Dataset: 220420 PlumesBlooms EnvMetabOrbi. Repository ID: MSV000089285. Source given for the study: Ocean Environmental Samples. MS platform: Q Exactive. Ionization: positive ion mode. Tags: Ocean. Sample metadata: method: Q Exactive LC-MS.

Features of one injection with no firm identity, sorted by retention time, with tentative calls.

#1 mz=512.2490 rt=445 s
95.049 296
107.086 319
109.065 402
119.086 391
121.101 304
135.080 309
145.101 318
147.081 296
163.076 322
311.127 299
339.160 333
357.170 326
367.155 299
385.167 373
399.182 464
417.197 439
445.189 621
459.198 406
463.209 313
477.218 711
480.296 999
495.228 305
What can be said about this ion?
Likely formula C25H34O10 ([M+NH4]+, ion C25H38NO10+). Confidence 0.94.
Fragment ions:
- 367.155: C22H23O5+ (C3H15NO5 lost)
- 163.076: C10H11O2+
- 147.081: C10H11O+
- 145.101: C11H13+
- 135.080: C9H11O+
- 121.101: C9H13+
- 119.086: C9H11+
- 109.065: C7H9O+
- 107.086: C8H11+
- 95.049: C6H7O+

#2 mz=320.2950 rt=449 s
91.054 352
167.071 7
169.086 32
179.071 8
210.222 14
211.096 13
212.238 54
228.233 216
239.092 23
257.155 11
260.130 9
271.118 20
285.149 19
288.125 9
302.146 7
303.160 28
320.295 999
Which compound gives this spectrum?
Likely formula C21H38NO ([M]+, ion C21H38NO+). Likely class: Benzene and substituted derivatives. This scan alone may not settle the call. Confidence 0.81.
Fragment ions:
- 320.295: precursor
- 228.233: C14H30NO+ (C7H8 lost)
- 212.238: C14H30N+ (C7H8O lost)
- 210.222: C14H28N+ (C7H10O lost)
- 91.054: C7H7+

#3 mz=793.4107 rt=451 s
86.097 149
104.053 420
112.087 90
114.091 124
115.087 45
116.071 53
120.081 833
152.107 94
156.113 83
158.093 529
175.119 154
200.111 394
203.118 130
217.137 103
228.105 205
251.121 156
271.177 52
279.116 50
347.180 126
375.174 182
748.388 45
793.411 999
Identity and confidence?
By mass alone: 158.093 C6H12N3O2+, 156.113 C7H14N3O+, 152.107 C9H14NO+, 120.081 C8H10N+, 116.071 C5H10NO2+, 115.087 C5H11N2O+, 114.091 C6H12NO+, 112.087 C5H10N3+, 86.097 C5H12N+. Often a marker: 120.081 (phenylalanine immonium), 86.097 (leucine or isoleucine immonium); isomers are possible.

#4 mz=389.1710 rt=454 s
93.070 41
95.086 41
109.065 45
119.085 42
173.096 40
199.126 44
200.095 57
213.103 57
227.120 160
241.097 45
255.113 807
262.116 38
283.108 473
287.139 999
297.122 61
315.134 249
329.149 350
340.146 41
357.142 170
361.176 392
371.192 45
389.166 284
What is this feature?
Likely formula C20H24N2O6 ([M+H]+, ion C20H25N2O6+). Confidence 0.90.
Fragment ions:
- 361.176: C19H25N2O5+ (CO lost)
- 329.149: C18H21N2O4+ (C2H4O2 lost)
- 315.134: C17H19N2O4+ (C3H6O2 lost)
- 287.139: C16H19N2O3+ (C4H6O3 lost)
- 283.108: C16H15N2O3+ (C4H10O3 lost)
- 255.113: C15H15N2O2+ (C5H10O4 lost)
- 241.097: C14H13N2O2+ (C6H12O4 lost)
- 213.103: C13H13N2O+ (C7H12O5 lost)
- 119.085: C9H11+
- 109.065: C7H9O+
- 95.086: C7H11+
- 93.070: C7H9+

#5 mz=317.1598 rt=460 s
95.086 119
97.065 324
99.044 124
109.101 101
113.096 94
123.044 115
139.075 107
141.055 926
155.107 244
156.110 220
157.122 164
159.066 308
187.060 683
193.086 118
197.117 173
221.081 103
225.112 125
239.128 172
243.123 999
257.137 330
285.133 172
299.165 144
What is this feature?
Likely formula C15H24O7 ([M+H]+, ion C15H25O7+). Confidence 0.86.
Fragment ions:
- 285.133: C14H21O6+ (CH4O lost)
- 243.123: C12H19O5+ (C3H6O2 lost)
- 239.128: C13H19O4+ (C2H6O3 lost)
- 225.112: C12H17O4+ (C3H8O3 lost)
- 221.081: C12H13O4+ (C3H12O3 lost)
- 197.117: C11H17O3+ (C4H8O4 lost)
- 187.060: C8H11O5+ (C7H14O2 lost)
- 159.066: C7H11O4+ (C8H14O3 lost)
- 157.122: C9H17O2+ (C6H8O5 lost)
- 155.107: C9H15O2+ (C6H10O5 lost)
- 141.055: C7H9O3+ (C8H16O4 lost)
- 139.075: C8H11O2+ (C7H14O5 lost)
- 123.044: C7H7O2+ (C8H18O5 lost)
- 113.096: C7H13O+
- 109.101: C8H13+
- 99.044: C5H7O2+
- 97.065: C6H9O+
- 95.086: C7H11+

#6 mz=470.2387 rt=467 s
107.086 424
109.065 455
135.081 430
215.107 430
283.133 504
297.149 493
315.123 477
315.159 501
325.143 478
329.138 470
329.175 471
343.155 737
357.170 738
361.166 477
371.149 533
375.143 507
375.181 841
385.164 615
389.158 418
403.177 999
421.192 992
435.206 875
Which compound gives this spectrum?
Ion formula C23H36NO9+; adduct and structure open. Confidence 1.00.
Fragment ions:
- 385.164: C22H25O6+ (CH11NO3 lost)
- 375.181: C21H27O6+ (C2H9NO3 lost)
- 371.149: C21H23O6+ (C2H13NO3 lost)
- 361.166: C20H25O6+ (C3H11NO3 lost)
- 357.170: C21H25O5+ (C2H11NO4 lost)
- 343.155: C20H23O5+ (C3H13NO4 lost)
- 329.175: C20H25O4+ (C3H11NO5 lost)
- 325.143: C20H21O4+ (C3H15NO5 lost)
- 215.107: C14H15O2+
- 135.081: C9H11O+
- 109.065: C7H9O+
- 107.086: C8H11+

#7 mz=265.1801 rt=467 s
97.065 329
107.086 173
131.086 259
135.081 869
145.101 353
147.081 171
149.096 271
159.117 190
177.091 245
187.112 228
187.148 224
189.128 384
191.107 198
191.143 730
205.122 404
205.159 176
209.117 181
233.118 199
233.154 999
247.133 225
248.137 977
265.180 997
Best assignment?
Likely formula C16H24O3 ([M+H]+, ion C16H25O3+). Confidence 0.73.
Fragment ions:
- 265.180: precursor
- 233.154: C15H21O2+ (CH4O lost)
- 209.117: C12H17O3+ (C4H8 lost)
- 205.159: C14H21O+ (C2H4O2 lost)
- 205.122: C13H17O2+ (C3H8O lost)
- 191.143: C13H19O+ (C3H6O2 lost)
- 191.107: C12H15O2+ (C4H10O lost)
- 189.128: C13H17O+ (C3H8O2 lost)
- 187.148: C14H19+ (C2H6O3 lost)
- 187.112: C13H15O+ (C3H10O2 lost)
- 177.091: C11H13O2+ (C5H12O lost)
- 159.117: C12H15+ (C4H10O3 lost)
- 149.096: C10H13O+ (C6H12O2 lost)
- 147.081: C10H11O+ (C6H14O2 lost)
- 145.101: C11H13+ (C5H12O3 lost)
- 135.081: C9H11O+ (C7H14O2 lost)
- 131.086: C10H11+ (C6H14O3 lost)
- 107.086: C8H11+ (C8H14O3 lost)
- 97.065: C6H9O+ (C10H16O2 lost)

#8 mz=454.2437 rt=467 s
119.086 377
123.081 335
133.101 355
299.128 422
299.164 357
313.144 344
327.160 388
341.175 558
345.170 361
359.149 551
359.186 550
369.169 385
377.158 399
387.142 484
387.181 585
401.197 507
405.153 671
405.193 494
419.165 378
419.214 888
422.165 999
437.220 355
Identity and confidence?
Likely formula C23H32O8 ([M+NH4]+, ion C23H36NO8+). Confidence 0.96.
Fragment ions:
- 401.197: C23H29O6+ (2 H2O + NH3 lost)
- 387.181: C22H27O6+ (CH9NO2 lost)
- 369.169: C22H25O5+ (CH11NO3 lost)
- 359.186: C21H27O5+ (C2H9NO3 lost)
- 359.149: C20H23O6+ (C3H13NO2 lost)
- 345.170: C20H25O5+ (C3H11NO3 lost)
- 341.175: C21H25O4+ (C2H11NO4 lost)
- 327.160: C20H23O4+ (C3H13NO4 lost)
- 133.101: C10H13+
- 123.081: C8H11O+
- 119.086: C9H11+

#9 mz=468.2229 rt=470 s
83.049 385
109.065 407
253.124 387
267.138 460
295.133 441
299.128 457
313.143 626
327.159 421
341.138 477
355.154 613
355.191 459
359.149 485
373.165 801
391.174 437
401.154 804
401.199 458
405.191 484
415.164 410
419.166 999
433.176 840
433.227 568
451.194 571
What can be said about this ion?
Ion formula C23H34NO9+; adduct and structure open. Confidence 1.00.
Fragment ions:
- 405.191: C22H29O7+ (CH5NO2 lost)
- 373.165: C21H25O6+ (C2H9NO3 lost)
- 359.149: C20H23O6+ (C3H11NO3 lost)
- 355.191: C22H27O4+ (CH7NO5 lost)
- 355.154: C21H23O5+ (C2H11NO4 lost)
- 341.138: C20H21O5+ (C3H13NO4 lost)
- 327.159: C20H23O4+ (C3H11NO5 lost)
- 109.065: C7H9O+
- 83.049: C5H7O+

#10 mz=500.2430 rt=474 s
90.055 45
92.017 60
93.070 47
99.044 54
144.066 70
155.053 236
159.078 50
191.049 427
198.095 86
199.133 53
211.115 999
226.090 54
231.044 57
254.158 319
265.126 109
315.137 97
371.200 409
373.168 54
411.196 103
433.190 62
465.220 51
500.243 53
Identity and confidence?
Neutral losses: C5H7NO3 to 371.200. Tentative formulas, best first: C23H38N3O7S+ (score 0.52, explains 90%). Top candidate: [M+H]+ of C23H37N3O7S. Assuming C23H38N3O7S+: assigned ions: 411.196 C20H31N2O5S+, 373.168 C18H29O6S+, 371.200 C18H31N2O4S+, 315.137 C14H23N2O4S+, 265.126 C15H21O2S+, 254.158 C14H24NOS+, 226.090 C11H16NO2S+, 211.115 C12H19OS+, 199.133 C11H19O3+, 198.095 C10H16NOS+, 155.053 C8H11OS+, 144.066 C6H10NO3+, 99.044 C5H7O2+, 93.070 C7H9+, 92.017 C2H6NOS+, 90.055 C3H8NO2+.

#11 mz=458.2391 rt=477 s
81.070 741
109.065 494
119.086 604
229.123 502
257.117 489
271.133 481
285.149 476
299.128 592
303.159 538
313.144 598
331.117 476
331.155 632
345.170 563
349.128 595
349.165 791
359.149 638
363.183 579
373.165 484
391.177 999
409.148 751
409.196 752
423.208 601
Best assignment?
Likely formula C22H32O9 ([M+NH4]+, ion C22H36NO9+). Confidence 0.89.
Fragment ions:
- 373.165: C21H25O6+ (CH11NO3 lost)
- 359.149: C20H23O6+ (C2H13NO3 lost)
- 349.165: C19H25O6+ (C3H11NO3 lost)
- 345.170: C20H25O5+ (C2H11NO4 lost)
- 331.155: C19H23O5+ (C3H13NO4 lost)
- 313.144: C19H21O4+ (C3H15NO5 lost)
- 229.123: C15H17O2+
- 119.086: C9H11+
- 109.065: C7H9O+
- 81.070: C6H9+

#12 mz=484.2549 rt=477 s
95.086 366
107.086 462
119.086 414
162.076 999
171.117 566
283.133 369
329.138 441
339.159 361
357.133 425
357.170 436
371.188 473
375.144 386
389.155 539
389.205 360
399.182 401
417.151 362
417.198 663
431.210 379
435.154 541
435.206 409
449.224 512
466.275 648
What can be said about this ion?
Ion formula probably C24H38NO9+.

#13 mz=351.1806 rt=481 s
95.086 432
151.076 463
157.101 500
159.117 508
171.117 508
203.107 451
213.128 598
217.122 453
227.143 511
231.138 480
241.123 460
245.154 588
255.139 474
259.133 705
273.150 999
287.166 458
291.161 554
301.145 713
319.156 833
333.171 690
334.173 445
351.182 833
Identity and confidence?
Likely formula C19H26O6 ([M+H]+, ion C19H27O6+). Confidence 0.85.
Fragment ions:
- 351.182: precursor
- 333.171: C19H25O5+ (H2O lost)
- 259.133: C16H19O3+ (C3H8O3 lost)
- 255.139: C17H19O2+ (C2H8O4 lost)
- 245.154: C16H21O2+ (C3H6O4 lost)
- 241.123: C16H17O2+ (C3H10O4 lost)
- 231.138: C15H19O2+ (C4H8O4 lost)
- 227.143: C16H19O+ (C3H8O5 lost)
- 217.122: C14H17O2+ (C5H10O4 lost)
- 213.128: C15H17O+ (C4H10O5 lost)
- 203.107: C13H15O2+ (C6H12O4 lost)
- 171.117: C13H15+ (C6H12O6 lost)
- 159.117: C12H15+ (C7H12O6 lost)
- 157.101: C12H13+ (C7H14O6 lost)
- 151.076: C9H11O2+
- 95.086: C7H11+

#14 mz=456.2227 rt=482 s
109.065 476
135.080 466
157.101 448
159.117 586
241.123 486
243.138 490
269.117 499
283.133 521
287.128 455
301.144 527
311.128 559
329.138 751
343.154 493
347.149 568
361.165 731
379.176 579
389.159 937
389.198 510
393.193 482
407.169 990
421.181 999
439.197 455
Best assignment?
Likely formula C22H30O9 ([M+NH4]+, ion C22H34NO9+). Confidence 0.94.
Fragment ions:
- 439.197: C22H31O9+ (NH3 lost)
- 389.159: C21H25O7+ (CH9NO2 lost)
- 379.176: C20H27O7+ (C2H7NO2 lost)
- 361.165: C20H25O6+ (C2H9NO3 lost)
- 347.149: C19H23O6+ (C3H11NO3 lost)
- 343.154: C20H23O5+ (C2H11NO4 lost)
- 329.138: C19H21O5+ (C3H13NO4 lost)
- 311.128: C19H19O4+ (C3H15NO5 lost)
- 243.138: C16H19O2+
- 241.123: C16H17O2+
- 159.117: C12H15+
- 157.101: C12H13+
- 135.080: C9H11O+
- 109.065: C7H9O+

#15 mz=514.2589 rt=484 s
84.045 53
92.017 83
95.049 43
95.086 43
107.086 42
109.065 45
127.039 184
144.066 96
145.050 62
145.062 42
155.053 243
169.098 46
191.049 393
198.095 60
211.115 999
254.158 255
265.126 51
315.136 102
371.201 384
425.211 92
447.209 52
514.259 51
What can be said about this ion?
Tentative formulas, best first: C24H40N3O7S+ (score 0.54, explains 90%). Top candidate: [M+H]+ of C24H39N3O7S. Assuming C24H40N3O7S+: main product ions: 425.211 C21H33N2O5S+, 371.201 C18H31N2O4S+, 265.126 C15H21O2S+, 254.158 C14H24NOS+, 211.115 C12H19OS+, 198.095 C10H16NOS+, 169.098 C8H13N2O2+, 155.053 C8H11OS+, 145.062 C5H9N2O3+, 145.050 C6H9O4+, 144.066 C6H10NO3+, 127.039 C6H7O3+, 109.065 C7H9O+, 107.086 C8H11+, 95.086 C7H11+, 95.049 C6H7O+, 92.017 C2H6NOS+, 84.045 C4H6NO+.

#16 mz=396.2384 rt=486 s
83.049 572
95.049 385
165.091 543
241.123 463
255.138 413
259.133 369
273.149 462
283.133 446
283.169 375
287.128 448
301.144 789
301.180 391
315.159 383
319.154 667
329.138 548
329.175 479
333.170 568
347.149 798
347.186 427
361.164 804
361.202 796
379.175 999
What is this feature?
Likely formula C21H30O6 ([M+NH4]+, ion C21H34NO6+). Confidence 0.96.
Fragment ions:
- 361.202: C21H29O5+ (H2O + NH3 lost)
- 347.186: C20H27O5+ (CH7NO lost)
- 333.170: C19H25O5+ (C2H9NO lost)
- 329.175: C20H25O4+ (CH9NO2 lost)
- 319.154: C18H23O5+ (C3H11NO lost)
- 315.159: C19H23O4+ (C2H11NO2 lost)
- 301.180: C19H25O3+ (C2H9NO3 lost)
- 301.144: C18H21O4+ (C3H13NO2 lost)
- 283.169: C19H23O2+ (C2H11NO4 lost)
- 283.133: C18H19O3+ (C3H15NO3 lost)
- 165.091: C10H13O2+
- 95.049: C6H7O+
- 83.049: C5H7O+

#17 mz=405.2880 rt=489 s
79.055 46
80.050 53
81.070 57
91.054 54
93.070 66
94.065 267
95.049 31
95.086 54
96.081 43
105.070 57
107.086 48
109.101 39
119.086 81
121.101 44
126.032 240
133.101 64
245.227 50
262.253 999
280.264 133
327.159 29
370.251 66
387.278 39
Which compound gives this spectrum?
Ion formula probably C20H42N2O4P+. Confidence 0.54.
Fragment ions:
- 370.251: C20H37NO3P+ (H2O + NH3 lost)
- 280.264: C18H34NO+ (C2H8NO3P lost)
- 262.253: C18H32N+ (C2H10NO4P lost)
- 245.227: C18H29+ (C2H13N2O4P lost)
- 133.101: C10H13+
- 126.032: C2H9NO3P+
- 121.101: C9H13+
- 119.086: C9H11+
- 107.086: C8H11+
- 105.070: C8H9+
- 96.081: C6H10N+
- 95.086: C7H11+
- 94.065: C6H8N+
- 93.070: C7H9+
- 91.054: C7H7+
- 81.070: C6H9+
- 80.050: C5H6N+
- 79.055: C6H7+
Possible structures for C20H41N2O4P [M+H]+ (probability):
- CCCCCCCCCC=CCCC=CC(O)C(N)COP(=O)(O)CCN (in silico) (0.13)
- other (0.87)

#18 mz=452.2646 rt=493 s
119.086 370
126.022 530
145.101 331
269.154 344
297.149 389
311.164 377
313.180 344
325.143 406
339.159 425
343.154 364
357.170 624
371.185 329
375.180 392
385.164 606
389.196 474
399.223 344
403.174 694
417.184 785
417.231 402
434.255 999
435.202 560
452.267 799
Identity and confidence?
Ion formula probably C24H38NO7+.

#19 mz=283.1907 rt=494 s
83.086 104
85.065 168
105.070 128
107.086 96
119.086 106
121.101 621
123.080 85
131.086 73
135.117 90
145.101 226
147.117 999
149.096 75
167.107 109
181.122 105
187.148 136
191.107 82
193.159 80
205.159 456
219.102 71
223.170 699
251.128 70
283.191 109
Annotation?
Likely formula C16H26O4 ([M+H]+, ion C16H27O4+). Confidence 0.89.
Fragment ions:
- 283.191: precursor
- 223.170: C14H23O2+ (C2H4O2 lost)
- 205.159: C14H21O+ (C2H6O3 lost)
- 193.159: C13H21O+ (C3H6O3 lost)
- 187.148: C14H19+ (C2H8O4 lost)
- 181.122: C11H17O2+ (C5H10O2 lost)
- 167.107: C10H15O2+ (C6H12O2 lost)
- 149.096: C10H13O+ (C6H14O3 lost)
- 147.117: C11H15+ (C5H12O4 lost)
- 145.101: C11H13+ (C5H14O4 lost)
- 135.117: C10H15+ (C6H12O4 lost)
- 131.086: C10H11+ (C6H16O4 lost)
- 123.080: C8H11O+ (C8H16O3 lost)
- 121.101: C9H13+ (C7H14O4 lost)
- 119.086: C9H11+ (C7H16O4 lost)
- 107.086: C8H11+ (C8H16O4 lost)
- 105.070: C8H9+ (C8H18O4 lost)
- 85.065: C5H9O+ (C11H18O3 lost)
- 83.086: C6H11+

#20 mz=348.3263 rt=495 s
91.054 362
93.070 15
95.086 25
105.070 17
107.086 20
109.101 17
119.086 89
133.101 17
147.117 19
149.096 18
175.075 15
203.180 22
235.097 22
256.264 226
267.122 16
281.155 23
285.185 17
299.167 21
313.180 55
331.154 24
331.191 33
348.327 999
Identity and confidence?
Likely formula C23H42NO ([M]+, ion C23H42NO+). Likely class: Benzene and substituted derivatives. Confidence 0.84.
Fragment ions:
- 348.327: precursor
- 256.264: C16H34NO+ (C7H8 lost)
- 203.180: C15H23+ (C8H19NO lost)
- 149.096: C10H13O+ (C13H29N lost)
- 147.117: C11H15+
- 133.101: C10H13+
- 119.086: C9H11+
- 109.101: C8H13+
- 107.086: C8H11+
- 105.070: C8H9+
- 95.086: C7H11+
- 93.070: C7H9+
- 91.054: C7H7+
Possible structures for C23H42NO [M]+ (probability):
- CCCCCCCCCCCCC(O)C[N+](C)(C)Cc1ccccc1 (in silico) (0.11)
- other (0.89)

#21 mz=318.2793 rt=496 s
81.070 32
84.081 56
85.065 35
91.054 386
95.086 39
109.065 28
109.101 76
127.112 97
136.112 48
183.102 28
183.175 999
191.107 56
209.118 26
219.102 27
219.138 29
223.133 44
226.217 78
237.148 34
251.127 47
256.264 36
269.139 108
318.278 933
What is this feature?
Likely formula C21H36NO ([M]+, ion C21H36NO+). Likely class: Benzene and substituted derivatives. Confidence 0.76.
Fragment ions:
- 318.278: precursor
- 226.217: C14H28NO+ (C7H8 lost)
- 183.175: C12H23O+ (C9H13N lost)
- 136.112: C9H14N+ (C12H22O lost)
- 127.112: C8H15O+ (C13H21N lost)
- 109.101: C8H13+
- 91.054: C7H7+
- 84.081: C5H10N+
Possible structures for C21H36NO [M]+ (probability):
- CCCCCCCC(=O)CCCC[N+](C)(C)Cc1ccccc1 (in silico) (0.19)
- other (0.81)

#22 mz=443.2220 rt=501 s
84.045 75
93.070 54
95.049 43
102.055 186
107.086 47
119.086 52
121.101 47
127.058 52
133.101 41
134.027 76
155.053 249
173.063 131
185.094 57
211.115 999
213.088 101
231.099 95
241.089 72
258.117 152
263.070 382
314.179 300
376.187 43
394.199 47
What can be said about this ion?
Neutral losses: C5H7NO3 to 314.179. By mass alone: 119.086 C9H11+, 102.055 C4H8NO2+, 93.070 C7H9+, 84.045 C4H6NO+.
